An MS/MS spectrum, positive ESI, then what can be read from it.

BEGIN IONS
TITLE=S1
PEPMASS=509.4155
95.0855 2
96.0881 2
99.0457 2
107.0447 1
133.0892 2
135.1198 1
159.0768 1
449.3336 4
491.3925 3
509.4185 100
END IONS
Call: Composition C29H58NaO5+; not identified further. This ion alone may not settle the call. Elutes at 576 s.

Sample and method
Source given for the study: unidentified soil organisms
Mass spectrometer: TripleTOF 5600
Method: positive mode, TripleTOF 5600
Material: soil
Dataset: Nitrogen deposition soil samples
